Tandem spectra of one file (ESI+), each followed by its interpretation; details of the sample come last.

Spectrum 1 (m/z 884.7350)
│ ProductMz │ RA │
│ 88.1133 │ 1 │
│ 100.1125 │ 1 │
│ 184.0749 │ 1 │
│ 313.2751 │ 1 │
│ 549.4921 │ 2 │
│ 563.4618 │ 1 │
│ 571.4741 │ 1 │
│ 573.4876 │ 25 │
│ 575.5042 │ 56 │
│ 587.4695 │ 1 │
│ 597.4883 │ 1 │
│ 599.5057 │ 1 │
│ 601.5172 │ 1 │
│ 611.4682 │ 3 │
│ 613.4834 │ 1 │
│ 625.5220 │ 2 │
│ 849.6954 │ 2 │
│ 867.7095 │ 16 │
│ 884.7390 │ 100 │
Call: Best ion formula, uncertain: C55H98NO7+. Observed at 9.5 min.
Assigned peaks: 573.4876 = C37H65O4+; 575.5042 = C37H67O4+; 611.4682 = C39H63O5+; 867.7095 = C55H95O7+ loss of NH3; 884.7390 = C55H98NO7+ (precursor)

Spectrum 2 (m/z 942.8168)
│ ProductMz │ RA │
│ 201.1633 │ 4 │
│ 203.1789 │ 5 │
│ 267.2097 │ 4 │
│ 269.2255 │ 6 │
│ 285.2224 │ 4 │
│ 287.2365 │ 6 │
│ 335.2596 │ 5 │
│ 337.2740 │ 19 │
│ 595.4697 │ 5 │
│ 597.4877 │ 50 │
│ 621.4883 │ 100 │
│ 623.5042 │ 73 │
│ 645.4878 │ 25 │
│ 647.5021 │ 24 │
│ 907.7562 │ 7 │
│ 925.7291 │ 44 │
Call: The ion is C57H109NNaO7+. Another ion of the same compound would help confirm this. Observed at 9.7 min.

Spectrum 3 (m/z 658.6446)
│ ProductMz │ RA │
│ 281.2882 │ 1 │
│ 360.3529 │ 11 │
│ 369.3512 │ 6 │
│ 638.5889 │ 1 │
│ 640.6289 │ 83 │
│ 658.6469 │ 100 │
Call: The ion is C42H85NNaO2+. Another ion of the same compound would help confirm this. Observed at 9.2 min.

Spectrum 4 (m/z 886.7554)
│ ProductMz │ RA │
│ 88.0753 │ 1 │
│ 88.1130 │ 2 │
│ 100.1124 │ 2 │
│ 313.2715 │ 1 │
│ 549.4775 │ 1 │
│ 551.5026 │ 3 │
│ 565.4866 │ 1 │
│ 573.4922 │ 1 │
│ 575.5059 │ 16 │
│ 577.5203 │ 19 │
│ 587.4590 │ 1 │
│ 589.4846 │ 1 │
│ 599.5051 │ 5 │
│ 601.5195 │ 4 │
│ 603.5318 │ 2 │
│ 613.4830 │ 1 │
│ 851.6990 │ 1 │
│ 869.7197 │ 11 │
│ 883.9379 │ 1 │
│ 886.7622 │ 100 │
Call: Small ions: 100.1124 C6H14N+, 88.1130 C5H14N+. Observed at 9.8 min.

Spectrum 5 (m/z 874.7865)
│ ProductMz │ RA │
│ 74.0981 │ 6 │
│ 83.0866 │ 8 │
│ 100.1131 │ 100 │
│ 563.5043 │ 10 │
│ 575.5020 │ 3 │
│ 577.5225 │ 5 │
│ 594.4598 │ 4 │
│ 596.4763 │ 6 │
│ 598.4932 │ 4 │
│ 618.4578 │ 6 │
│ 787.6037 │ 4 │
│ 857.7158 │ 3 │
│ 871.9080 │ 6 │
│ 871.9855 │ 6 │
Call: Best ion formula, uncertain: C55H104NO6+. A better scan would help confirm this. Observed at 9.8 min.
Assigned peaks: 563.5043 = C36H67O4+; 577.5225 = C37H69O4+

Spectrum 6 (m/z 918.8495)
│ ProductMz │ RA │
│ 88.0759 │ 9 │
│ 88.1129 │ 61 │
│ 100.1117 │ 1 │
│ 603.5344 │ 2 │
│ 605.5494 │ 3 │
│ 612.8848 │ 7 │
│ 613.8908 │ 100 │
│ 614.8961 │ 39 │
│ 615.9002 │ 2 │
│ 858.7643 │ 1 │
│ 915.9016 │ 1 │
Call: Best ion formula, uncertain: C58H112NO6+. Observed at 10.3 min.

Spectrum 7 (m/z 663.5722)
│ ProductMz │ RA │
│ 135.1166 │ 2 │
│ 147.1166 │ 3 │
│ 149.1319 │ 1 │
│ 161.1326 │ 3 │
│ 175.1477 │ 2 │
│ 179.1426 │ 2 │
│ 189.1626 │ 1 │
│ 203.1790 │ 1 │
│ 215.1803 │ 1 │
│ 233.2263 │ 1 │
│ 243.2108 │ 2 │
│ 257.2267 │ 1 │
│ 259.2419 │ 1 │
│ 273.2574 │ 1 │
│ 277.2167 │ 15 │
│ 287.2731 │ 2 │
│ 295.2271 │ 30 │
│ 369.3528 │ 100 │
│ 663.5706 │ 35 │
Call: Likely formula C45H74O3 ([M+H]+, ion C45H75O3+). Likely class: Steroids and steroid derivatives. Observed at 9.4 min.
Candidates for C45H74O3 [M+H]+, with the chance of each: CCCCCc1oc(CCCCCCC(=O)OC2CCC3(C)C(=CCC4C3CCC3(C)C(C(C)CCCC(C)C)CCC43)C2)c(C)c1C, p=14%; not listed, p=86%
Assigned peaks: 277.2167 = C18H29O2+; 295.2271 = C18H31O3+; 369.3528 = C27H45+; 663.5706 = C45H75O3+ (precursor)

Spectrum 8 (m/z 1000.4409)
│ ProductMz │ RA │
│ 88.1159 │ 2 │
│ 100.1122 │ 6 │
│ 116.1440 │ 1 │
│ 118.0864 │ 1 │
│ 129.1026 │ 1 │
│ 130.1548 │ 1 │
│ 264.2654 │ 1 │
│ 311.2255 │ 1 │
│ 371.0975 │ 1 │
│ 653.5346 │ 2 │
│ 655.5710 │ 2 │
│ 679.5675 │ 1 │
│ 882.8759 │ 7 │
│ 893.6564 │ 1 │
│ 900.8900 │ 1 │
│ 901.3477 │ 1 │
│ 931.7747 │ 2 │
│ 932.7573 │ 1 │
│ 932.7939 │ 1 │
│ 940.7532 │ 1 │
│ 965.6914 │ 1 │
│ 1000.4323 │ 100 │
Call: Small ions: 129.1026 C6H13N2O+, 118.0864 C5H12NO2+, 116.1440 C7H18N+, 100.1122 C6H14N+. Observed at 10.4 min.

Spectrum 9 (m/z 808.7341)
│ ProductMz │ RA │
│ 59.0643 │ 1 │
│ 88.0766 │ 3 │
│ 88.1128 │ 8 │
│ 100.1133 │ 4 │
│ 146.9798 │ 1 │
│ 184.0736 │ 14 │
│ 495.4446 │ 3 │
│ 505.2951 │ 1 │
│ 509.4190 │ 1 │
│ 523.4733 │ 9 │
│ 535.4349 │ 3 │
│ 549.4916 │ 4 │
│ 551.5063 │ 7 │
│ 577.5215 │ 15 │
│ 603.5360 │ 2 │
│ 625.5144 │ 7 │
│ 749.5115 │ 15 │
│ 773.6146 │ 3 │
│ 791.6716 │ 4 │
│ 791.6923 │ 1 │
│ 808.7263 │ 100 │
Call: Small ions: 88.1128 C5H14N+, 88.0766 C4H10NO+. Observed at 9.5 min.

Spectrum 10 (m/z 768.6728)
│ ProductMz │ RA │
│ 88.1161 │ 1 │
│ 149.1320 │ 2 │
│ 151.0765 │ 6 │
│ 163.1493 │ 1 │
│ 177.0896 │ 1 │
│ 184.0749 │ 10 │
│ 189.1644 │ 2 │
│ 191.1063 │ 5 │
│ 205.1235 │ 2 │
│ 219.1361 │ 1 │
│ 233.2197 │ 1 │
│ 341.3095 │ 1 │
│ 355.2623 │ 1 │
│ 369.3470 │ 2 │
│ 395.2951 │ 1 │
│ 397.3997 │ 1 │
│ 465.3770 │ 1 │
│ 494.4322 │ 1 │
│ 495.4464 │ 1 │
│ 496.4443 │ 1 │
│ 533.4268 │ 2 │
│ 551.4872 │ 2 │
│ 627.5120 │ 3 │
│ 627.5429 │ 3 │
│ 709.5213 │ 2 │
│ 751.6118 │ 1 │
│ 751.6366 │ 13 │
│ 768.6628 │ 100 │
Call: Small ions: 149.1320 C11H17+. Observed at 9.4 min.

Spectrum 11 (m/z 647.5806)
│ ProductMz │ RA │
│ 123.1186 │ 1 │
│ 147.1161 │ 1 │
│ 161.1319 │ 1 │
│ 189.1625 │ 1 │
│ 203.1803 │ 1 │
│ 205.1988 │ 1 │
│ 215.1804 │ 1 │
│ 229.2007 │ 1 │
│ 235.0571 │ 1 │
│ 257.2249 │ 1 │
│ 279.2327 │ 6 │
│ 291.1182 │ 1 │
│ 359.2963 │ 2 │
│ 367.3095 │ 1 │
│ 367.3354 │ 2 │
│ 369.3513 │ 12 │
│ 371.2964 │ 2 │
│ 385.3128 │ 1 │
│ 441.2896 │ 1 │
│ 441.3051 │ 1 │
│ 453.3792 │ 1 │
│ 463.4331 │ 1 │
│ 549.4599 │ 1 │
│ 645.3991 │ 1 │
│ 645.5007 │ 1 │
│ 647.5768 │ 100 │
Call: Tentatively the lipid CE 18:3 (C45H74O2, [M+H]+). Observed at 9.2 min.
Assigned peaks: 147.1161 = C11H15+; 161.1319 = C12H17+; 203.1803 = C15H23+; 215.1804 = C16H23+; 279.2327 = C18H31O2+; 359.2963 = C24H39O2+; 367.3354 = C27H43+; 369.3513 = C27H45+; 371.2964 = C25H39O2+; 647.5768 = C45H75O2+ (precursor)

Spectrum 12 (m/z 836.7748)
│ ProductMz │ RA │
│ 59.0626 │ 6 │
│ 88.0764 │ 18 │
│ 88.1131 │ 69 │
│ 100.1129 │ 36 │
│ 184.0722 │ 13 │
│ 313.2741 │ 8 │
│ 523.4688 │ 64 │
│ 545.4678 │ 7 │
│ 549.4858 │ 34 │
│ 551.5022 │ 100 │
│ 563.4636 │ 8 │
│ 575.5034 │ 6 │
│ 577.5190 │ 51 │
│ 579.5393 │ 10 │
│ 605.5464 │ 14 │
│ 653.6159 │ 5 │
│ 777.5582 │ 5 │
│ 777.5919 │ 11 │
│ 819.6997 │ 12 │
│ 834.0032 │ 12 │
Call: Best ion formula, uncertain: C52H102NO6+. Likely class: Glycerolipids. A better scan would help confirm this. Observed at 9.8 min.
Assigned peaks: 184.0722 = C9H12O4+•; 313.2741 = C19H37O3+; 549.4858 = C35H65O4+; 551.5022 = C35H67O4+; 577.5190 = C37H69O4+

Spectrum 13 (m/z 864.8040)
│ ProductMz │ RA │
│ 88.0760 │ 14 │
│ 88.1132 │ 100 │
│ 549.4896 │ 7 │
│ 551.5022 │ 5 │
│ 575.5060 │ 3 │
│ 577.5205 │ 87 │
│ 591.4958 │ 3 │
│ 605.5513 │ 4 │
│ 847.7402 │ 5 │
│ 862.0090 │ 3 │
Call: The ion is C54H106NO6+. Likely class: Glycerolipids. Observed at 10.0 min.
Assigned peaks: 549.4896 = C35H65O4+; 551.5022 = C35H67O4+; 577.5205 = C37H69O4+

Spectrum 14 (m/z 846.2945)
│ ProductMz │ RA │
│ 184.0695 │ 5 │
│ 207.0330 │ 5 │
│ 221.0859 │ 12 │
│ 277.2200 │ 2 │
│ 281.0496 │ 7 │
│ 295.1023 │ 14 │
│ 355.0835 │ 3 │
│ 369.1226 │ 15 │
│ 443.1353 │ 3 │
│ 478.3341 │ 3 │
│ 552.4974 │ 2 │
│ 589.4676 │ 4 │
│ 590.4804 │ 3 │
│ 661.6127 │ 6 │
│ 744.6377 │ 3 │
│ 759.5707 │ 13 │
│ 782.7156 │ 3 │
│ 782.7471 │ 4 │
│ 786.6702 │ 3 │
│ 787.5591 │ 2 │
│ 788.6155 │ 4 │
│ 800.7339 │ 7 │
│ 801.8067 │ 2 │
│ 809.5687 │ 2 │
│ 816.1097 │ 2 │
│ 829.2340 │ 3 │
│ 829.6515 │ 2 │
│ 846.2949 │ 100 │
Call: Likely siloxane background ion. A better scan would help confirm this. Observed at 9.3 min.

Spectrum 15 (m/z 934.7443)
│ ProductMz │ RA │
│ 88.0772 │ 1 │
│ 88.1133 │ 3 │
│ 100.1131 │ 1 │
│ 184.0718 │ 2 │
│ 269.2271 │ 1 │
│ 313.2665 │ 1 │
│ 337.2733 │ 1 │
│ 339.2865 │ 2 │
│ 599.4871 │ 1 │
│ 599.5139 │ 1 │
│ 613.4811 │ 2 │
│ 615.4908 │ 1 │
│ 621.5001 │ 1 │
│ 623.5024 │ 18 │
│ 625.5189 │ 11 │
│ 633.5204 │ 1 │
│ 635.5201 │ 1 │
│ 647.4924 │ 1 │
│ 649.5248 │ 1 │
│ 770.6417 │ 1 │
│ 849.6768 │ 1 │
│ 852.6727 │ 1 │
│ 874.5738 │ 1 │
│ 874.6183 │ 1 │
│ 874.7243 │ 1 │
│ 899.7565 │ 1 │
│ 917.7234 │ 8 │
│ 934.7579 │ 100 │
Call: Likely formula C59H96O7 ([M+NH4]+, ion C59H100NO7+). Likely class: Glycerolipids. Observed at 9.5 min.
Assigned peaks: 269.2271 = C20H29+; 337.2733 = C21H37O3+; 599.4871 = C35H67O7+; 613.4811 = C39H65O5+; 623.5024 = C41H67O4+; 625.5189 = C41H69O4+; 849.6768 = C58H89O4+ loss of CH11NO3; 852.6727 = C53H90NO7+ loss of C6H10; 874.7243 = C57H96NO5+ loss of C2H4O2; 917.7234 = C59H97O7+ loss of NH3; 934.7579 = C59H100NO7+ (precursor)

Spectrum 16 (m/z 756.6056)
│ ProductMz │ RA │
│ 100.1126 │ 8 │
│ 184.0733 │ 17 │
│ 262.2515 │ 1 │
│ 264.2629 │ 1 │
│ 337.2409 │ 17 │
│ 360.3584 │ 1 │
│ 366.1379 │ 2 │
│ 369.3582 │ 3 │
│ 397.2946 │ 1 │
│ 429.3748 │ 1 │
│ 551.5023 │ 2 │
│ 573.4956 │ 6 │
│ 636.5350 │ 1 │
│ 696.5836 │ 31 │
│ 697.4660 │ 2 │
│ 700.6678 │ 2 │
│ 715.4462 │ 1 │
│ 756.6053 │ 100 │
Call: Mass differences fit C2H4O2 to 696.5836. Small ions: 100.1126 C6H14N+. Observed at 9.2 min.

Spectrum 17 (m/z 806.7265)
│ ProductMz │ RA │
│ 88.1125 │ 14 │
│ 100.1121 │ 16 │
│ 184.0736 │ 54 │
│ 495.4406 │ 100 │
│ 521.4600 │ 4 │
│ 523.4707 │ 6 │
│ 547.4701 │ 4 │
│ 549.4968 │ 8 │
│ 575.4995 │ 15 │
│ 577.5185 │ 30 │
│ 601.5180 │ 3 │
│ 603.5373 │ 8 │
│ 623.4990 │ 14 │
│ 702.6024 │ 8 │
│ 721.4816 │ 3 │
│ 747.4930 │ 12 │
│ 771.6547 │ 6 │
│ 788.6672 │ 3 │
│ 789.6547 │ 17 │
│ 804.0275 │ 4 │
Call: Small ions: 100.1121 C6H14N+, 88.1125 C5H14N+. Observed at 9.2 min.

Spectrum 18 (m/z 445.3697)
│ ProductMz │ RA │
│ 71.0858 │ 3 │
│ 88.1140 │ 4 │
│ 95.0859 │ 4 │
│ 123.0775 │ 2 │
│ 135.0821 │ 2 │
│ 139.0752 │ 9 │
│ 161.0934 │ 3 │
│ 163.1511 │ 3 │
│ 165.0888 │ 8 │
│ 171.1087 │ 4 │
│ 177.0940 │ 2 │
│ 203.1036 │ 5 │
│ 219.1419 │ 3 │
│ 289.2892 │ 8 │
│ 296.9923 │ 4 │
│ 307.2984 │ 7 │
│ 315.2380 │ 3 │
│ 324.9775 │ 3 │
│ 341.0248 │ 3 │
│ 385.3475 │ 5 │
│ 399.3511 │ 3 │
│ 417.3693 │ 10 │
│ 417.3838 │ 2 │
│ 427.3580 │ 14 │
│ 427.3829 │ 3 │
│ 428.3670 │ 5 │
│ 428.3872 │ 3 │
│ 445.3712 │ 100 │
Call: Mass differences fit H2O to 427.3580, C2H4O2 to 385.3475. Small ions: 95.0859 C7H11+, 71.0858 C5H11+. Observed at 9.6 min.

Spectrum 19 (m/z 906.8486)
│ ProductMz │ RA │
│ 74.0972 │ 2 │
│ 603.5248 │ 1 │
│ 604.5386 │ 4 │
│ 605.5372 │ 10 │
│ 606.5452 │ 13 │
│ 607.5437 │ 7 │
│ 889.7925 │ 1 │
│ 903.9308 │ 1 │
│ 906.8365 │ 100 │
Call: Best ion formula, uncertain: C57H112NO6+. A better scan would help confirm this. Observed at 10.5 min.
Assigned peaks: 605.5372 = C38H71NO4+•; 606.5452 = C38H72NO4+

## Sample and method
Sample origin: Homo sapiens
Treatment: rest
Material: plasma
Method: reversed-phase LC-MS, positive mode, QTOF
Clinical group: scleroderma, high risk, normal pulmonary pressures
Data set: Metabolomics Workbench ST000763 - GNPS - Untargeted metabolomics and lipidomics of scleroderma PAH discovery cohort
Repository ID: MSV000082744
